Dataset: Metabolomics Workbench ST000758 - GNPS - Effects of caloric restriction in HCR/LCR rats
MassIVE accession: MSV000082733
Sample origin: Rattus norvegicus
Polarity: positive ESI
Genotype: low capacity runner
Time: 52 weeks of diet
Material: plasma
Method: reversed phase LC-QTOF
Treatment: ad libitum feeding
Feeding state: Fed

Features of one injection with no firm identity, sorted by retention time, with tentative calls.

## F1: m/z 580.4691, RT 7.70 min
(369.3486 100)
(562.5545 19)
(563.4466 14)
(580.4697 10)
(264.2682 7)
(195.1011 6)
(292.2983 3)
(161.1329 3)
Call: [M+NH4]+ of C38H58O3; a weak lead is CCCCOc1ccc(C(=O)OC2CCC3(C)C(=CCC4C3CCC3(C)C(C(C)CCCC(C)C)CCC43)C2)cc1 or something close to it. Class: Steroids and steroid derivatives. Estimated probability 0.51.
Peaks:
580.4697 C38H62NO3+ (precursor)
563.4466 C38H59O3+
369.3486 C27H45+
264.2682 C18H34N+
195.1011 C11H15O3+
Candidates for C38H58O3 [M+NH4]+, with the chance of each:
CCCCOc1ccc(C(=O)OC2CCC3(C)C(=CCC4C3CCC3(C)C(C(C)CCCC(C)C)CCC43)C2)cc1: 0.38
CC(C)CCCC(C)C1CCC2C3CC=C4CC(OC(=O)c5ccccc5CCCCO)CCC4(C)C3CCC12C: 0.07
other: 0.55

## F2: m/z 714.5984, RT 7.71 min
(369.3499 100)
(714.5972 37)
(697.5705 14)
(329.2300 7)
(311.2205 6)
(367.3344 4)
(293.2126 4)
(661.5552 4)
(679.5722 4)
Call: A weak lead: CE 18:2;O3, C45H76O5, [M+NH4]+. Estimated probability 0.53.
Peaks:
714.5972 C45H80NO5+ (precursor)
369.3499 C27H45+
367.3344 C27H43+
329.2300 C18H33O5+
311.2205 C18H31O4+

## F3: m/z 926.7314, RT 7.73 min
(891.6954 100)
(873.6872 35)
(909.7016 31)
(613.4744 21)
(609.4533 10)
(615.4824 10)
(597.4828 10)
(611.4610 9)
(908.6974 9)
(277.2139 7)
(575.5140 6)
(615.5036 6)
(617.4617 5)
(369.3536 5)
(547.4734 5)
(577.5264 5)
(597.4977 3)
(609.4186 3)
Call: Ion formula C57H100NO8+; adduct and structure open.

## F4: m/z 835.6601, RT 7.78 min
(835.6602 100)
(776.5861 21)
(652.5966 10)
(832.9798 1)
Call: Best ion formula, uncertain: C47H93N2NaO6P+.

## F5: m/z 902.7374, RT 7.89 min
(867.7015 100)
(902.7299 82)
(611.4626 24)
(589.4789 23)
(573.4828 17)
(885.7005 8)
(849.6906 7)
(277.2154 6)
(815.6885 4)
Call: Precursor loses H2O + NH3 to 867.7015. No formula scored well. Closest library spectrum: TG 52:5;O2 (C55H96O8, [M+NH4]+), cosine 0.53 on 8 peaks; too weak to name it.

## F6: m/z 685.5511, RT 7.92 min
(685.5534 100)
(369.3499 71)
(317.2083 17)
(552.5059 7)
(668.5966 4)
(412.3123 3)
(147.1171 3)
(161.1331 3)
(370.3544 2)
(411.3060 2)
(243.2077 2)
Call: Best ion formula, uncertain: C47H73O3+. Estimated probability 0.57.
Peaks:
685.5534 C47H73O3+ (precursor)
369.3499 C27H45+
161.1331 C12H17+
147.1171 C11H15+
Candidates, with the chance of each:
CCCCCC(O)C=CC1C(=O)C=CC1CC=CCCCC(=O)OC1CCC2(C)C(=CCC3C2CCC2(C)C(C(C)CCCC(C)C)CCC32)C1 as [M+H-H2O]+: 0.12
CCCCCC=CC=C1C(=O)C=CC1CC=CCCCC(=O)OC1CCC2(C)C(=CCC3C2CCC2(C)C(C(C)CCCC(C)C)CCC32)C1 as [M+H]+ (in silico): 0.05
CCCCCC(O)C=CC1C(O)CC(=O)C1CC=CCCCC(=O)OC1CCC2(C)C(=CCC3C2CCC2(C)C(C(C)CCCC(C)C)CCC32)C1 as [M+H-2H2O]+: 0.05
other: 0.78

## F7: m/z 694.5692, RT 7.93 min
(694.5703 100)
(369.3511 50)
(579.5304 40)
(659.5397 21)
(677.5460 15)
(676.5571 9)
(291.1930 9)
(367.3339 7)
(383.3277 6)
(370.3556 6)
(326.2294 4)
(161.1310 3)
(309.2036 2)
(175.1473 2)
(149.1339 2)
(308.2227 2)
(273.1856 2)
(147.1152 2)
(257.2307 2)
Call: Ion C45H76NO4+, likely [M+NH4]+ of C45H72O4; structure open. Estimated probability 0.90.
Peaks:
694.5703 C45H76NO4+ (precursor)
677.5460 C45H73O4+
659.5397 C45H71O3+
579.5304 C37H71O4+
383.3277 C27H43O+
369.3511 C27H45+
367.3339 C27H43+
309.2036 C18H29O4+
308.2227 C18H30NO3+
291.1930 C18H27O3+
175.1473 C13H19+
149.1339 C11H17+

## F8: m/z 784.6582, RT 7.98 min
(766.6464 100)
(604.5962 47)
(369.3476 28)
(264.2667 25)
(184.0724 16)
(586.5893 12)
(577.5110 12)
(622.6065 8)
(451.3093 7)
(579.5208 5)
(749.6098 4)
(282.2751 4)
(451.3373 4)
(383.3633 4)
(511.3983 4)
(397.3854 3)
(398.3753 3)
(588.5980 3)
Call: Ion formula C46H90NO8+; adduct and structure open.

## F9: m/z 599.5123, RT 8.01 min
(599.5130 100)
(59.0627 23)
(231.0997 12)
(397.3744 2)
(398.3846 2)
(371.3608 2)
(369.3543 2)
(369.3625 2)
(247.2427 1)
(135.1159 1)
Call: Best ion formula, uncertain: C38H67N2O3+. This ion alone may not settle the call.

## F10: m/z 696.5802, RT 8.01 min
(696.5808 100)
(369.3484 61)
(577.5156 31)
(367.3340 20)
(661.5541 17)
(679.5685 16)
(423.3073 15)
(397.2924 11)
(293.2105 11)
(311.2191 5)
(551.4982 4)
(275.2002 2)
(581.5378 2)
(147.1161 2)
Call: Best ion formula, uncertain: C45H76NO4+. What was isolated is the M+2 isotope of that ion.

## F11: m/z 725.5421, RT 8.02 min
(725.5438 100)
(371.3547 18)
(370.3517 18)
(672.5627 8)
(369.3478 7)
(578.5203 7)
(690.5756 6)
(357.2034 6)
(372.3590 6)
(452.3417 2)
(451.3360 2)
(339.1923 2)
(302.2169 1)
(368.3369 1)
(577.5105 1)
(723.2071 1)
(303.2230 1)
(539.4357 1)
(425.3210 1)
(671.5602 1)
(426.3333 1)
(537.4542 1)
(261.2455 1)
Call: Best ion formula, uncertain: C47H74NaO4+.

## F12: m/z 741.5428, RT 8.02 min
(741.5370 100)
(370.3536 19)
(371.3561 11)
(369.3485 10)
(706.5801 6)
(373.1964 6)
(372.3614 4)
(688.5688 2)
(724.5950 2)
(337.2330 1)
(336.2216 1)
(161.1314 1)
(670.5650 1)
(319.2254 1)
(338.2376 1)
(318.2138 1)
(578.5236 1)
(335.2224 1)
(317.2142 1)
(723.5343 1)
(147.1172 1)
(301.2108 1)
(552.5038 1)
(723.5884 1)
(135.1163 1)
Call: Best ion formula, uncertain: C47H74NaO5+. This ion alone may not settle the call.

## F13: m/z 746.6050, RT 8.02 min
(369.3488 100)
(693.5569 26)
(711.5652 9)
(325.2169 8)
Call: Likely the lipid CE 22:6;O2 (C49H76O4, [M+NH4]+). Estimated probability 0.82.
Peaks:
711.5652 C49H75O3+
693.5569 C49H73O2+
369.3488 C27H45+
325.2169 C22H29O2+

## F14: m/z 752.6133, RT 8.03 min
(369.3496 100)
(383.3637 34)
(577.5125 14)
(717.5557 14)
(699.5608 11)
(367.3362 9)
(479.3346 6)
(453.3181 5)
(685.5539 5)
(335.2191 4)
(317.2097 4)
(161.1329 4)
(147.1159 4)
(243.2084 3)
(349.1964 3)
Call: Best ion formula, uncertain: C48H82NO5+. Estimated probability 0.69.
Peaks:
685.5539 C47H73O3+
369.3496 C27H45+
367.3362 C27H43+
335.2191 C20H31O4+
317.2097 C20H29O3+
161.1329 C12H17+

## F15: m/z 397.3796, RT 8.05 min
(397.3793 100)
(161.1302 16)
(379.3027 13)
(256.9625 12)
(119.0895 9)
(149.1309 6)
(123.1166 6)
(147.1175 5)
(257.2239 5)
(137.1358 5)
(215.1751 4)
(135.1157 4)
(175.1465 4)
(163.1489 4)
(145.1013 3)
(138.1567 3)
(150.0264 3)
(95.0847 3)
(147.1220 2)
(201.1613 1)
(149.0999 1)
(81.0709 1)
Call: Best ion formula, uncertain: C29H49+. Possibly formed in the source.
